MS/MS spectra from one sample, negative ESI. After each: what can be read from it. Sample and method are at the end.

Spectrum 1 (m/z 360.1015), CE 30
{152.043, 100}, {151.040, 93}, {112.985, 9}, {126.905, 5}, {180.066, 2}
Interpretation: Composition C15H19O10-; not identified further. The selected precursor is its M+1 isotope peak. RT = 0.6 min

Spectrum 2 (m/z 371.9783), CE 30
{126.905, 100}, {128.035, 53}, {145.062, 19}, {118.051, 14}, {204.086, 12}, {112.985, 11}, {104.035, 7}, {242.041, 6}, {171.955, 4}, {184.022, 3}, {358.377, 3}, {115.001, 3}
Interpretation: No confident match or formula. The spectrum may be mixed. RT = 0.6 min

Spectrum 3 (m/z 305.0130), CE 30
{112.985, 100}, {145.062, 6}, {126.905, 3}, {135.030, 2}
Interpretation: Likely inorganic or metal-containing ion. RT = 0.6 min

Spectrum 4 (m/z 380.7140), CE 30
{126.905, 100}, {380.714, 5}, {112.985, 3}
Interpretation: Likely inorganic or metal-containing ion. A better scan would help confirm this. RT = 0.6 min

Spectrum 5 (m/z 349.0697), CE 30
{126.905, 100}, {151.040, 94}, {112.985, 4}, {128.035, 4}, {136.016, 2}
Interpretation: C14H18ClO8-; most likely C14H18O8 as [M+Cl]-. No structure assigned. Much of the strong signal is not assigned to this ion. RT = 0.6 min

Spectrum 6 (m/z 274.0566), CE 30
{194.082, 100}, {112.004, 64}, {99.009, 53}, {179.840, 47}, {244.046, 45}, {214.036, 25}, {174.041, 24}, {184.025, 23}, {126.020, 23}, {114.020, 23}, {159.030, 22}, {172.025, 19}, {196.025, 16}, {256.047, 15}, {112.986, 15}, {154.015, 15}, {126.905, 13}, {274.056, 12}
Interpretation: Composition C10H12NO8-; not identified further. RT = 0.6 min.
Peak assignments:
- 274.056 = C10H12NO8- precursor
- 256.047 = C10H10NO7- loss of H2O
- 244.046 = C9H10NO7- loss of CH2O
- 214.036 = C8H8NO6- loss of C2H4O2
- 196.025 = C8H6NO5- loss of C2H6O3
- 184.025 = C7H6NO5- loss of C3H6O3
- 174.041 = C6H8NO5-
- 172.025 = C6H6NO5-
- 159.030 = C6H7O5-
- 154.015 = C6H4NO4-
- 126.020 = C5H4NO3-
- 114.020 = C4H4NO3-
- 112.004 = C4H2NO3-
- 99.009 = C4H3O3-

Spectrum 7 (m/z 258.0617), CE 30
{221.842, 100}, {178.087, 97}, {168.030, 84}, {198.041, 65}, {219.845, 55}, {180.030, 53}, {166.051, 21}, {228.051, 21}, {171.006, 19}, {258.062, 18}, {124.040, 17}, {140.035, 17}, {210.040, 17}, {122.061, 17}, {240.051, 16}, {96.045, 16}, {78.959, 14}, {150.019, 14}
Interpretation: Composition C10H12NO7-; not identified further. The spectrum may be mixed. RT = 0.6 min.
Peak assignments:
- 258.062 = C10H12NO7- precursor
- 240.051 = C10H10NO6- loss of H2O
- 228.051 = C9H10NO6- loss of CH2O
- 210.040 = C9H8NO5- loss of CH4O2
- 198.041 = C8H8NO5- loss of C2H4O2
- 180.030 = C8H6NO4- loss of C2H6O3
- 168.030 = C7H6NO4- loss of C3H6O3
- 166.051 = C8H8NO3- loss of C2H4O4
- 150.019 = C7H4NO3-
- 140.035 = C6H6NO3-
- 124.040 = C6H6NO2-
- 122.061 = C7H8NO-
- 96.045 = C5H6NO-

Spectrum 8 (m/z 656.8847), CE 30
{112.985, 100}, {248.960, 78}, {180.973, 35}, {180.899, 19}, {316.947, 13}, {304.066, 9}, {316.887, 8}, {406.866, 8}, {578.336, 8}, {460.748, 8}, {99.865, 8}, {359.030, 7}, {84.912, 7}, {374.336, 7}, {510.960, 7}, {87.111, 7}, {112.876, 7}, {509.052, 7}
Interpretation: Likely inorganic or metal-containing ion. RT = 0.5 min

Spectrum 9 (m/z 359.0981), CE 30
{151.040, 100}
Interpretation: Tentatively COC(=O)c1ccc(OC2OC(CO)C(O)C(O)C2O)cc1 or a related isomer (C14H18O8, [M+HCOO]-). Class: Organooxygen compounds. RT = 0.6 min.
Peak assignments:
- 151.040 = C8H7O3-
Candidates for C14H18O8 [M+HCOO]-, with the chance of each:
- COC(=O)c1ccc(OC2OC(CO)C(O)C(O)C2O)cc1: 0.51
- COC(=O)c1cccc(OC2OC(CO)C(O)C(O)C2O)c1: 0.03
- something else: 0.46

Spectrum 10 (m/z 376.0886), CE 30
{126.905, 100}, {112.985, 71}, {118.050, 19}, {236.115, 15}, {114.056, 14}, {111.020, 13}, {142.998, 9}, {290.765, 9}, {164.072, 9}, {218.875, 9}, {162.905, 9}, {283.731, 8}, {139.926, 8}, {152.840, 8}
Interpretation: No confident match or formula. RT = 0.6 min

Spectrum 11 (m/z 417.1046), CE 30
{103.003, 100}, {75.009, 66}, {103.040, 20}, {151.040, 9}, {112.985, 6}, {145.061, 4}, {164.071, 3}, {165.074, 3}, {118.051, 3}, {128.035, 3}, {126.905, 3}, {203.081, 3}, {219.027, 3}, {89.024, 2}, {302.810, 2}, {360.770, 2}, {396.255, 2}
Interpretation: No confident match or formula. RT = 0.6 min

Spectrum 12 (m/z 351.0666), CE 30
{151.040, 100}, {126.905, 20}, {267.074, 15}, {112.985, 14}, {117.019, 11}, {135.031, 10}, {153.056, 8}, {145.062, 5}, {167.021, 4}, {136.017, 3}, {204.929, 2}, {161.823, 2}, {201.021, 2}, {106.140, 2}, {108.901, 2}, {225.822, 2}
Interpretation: C14H18ClO8-; most likely C14H18O8 as [M+Cl]-. No structure assigned. The selected precursor is its M+2 isotope peak. RT = 0.6 min

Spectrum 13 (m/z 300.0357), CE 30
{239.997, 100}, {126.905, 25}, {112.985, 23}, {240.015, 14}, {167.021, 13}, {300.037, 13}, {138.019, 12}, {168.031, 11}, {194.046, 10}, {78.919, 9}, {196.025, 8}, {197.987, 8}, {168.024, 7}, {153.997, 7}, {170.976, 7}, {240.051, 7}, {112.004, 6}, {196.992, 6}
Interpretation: Unknown. The spectrum may be mixed. RT = 0.6 min

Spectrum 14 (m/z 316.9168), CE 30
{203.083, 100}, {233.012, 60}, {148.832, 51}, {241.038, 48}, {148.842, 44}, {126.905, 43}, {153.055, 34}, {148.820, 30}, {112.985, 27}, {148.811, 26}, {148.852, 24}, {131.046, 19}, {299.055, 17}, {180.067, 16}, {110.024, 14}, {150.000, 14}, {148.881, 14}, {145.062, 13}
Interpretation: Unknown. RT = 0.6 min

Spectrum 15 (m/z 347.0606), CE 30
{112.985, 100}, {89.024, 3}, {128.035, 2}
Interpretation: Best ion formula, uncertain: C11H14F3O9-. Another ion of the same compound would help confirm this. RT = 0.7 min.
Peak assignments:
- 112.985 = C2F3O2-

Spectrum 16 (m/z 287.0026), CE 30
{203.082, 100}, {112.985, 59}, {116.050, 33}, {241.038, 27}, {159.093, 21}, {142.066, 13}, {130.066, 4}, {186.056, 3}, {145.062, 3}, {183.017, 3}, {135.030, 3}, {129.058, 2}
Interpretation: No annotation. The spectrum may be mixed. RT = 0.7 min

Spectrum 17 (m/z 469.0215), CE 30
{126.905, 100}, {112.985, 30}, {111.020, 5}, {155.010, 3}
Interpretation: Likely inorganic or metal-containing ion. RT = 0.6 min

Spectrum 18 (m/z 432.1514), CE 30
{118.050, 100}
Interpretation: Best ion formula, uncertain: C18H26NO11-. RT = 0.7 min.
Peak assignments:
- 118.050 = C4H8NO3-

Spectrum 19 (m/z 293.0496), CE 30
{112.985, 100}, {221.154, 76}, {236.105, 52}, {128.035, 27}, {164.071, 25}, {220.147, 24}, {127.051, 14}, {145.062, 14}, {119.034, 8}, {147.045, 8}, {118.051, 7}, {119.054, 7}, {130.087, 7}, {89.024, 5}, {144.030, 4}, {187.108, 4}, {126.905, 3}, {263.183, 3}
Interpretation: Neutral losses: C6H12O6 to 112.985. The spectrum may be mixed. RT = 0.7 min

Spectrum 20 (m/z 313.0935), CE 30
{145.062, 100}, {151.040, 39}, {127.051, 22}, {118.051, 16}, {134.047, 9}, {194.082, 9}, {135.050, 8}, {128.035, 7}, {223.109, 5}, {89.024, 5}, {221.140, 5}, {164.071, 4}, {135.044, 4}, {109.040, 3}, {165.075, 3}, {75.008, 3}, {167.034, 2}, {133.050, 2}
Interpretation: Composition C14H17O8-; not identified further. Another ion of the same compound would help confirm this. Much of the strong signal is not assigned to this ion. RT = 0.7 min

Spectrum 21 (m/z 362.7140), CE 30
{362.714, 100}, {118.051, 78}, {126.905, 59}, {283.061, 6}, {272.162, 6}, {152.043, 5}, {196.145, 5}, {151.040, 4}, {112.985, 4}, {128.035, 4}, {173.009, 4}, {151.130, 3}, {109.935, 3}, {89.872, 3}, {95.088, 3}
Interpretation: Likely inorganic or metal-containing ion. A better scan would help confirm this. RT = 0.6 min

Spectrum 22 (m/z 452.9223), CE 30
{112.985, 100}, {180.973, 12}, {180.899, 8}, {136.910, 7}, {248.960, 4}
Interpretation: Likely inorganic or metal-containing ion. RT = 0.5 min

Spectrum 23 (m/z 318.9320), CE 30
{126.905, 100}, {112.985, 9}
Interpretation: Likely inorganic or metal-containing ion. RT = 0.6 min

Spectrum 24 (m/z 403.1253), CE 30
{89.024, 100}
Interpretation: Best ion formula, uncertain: C18H19N4O7-. Another ion of the same compound would help confirm this. RT = 0.6 min.
Peak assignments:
- 89.024 = C3H5O3-

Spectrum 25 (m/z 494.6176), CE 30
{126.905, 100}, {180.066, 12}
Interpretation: Likely inorganic or metal-containing ion. RT = 0.6 min

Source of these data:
Sample origin: Helicoverpa armigera
Instrument: Thermo Fusion Tribrid Orbitrap
Method: negative mode
Material: whole larvae
Time: early response (0.5-6 h)
Medium: artificial diet
Treatment: artificial diet (control)
Run details: sample source: Early
Data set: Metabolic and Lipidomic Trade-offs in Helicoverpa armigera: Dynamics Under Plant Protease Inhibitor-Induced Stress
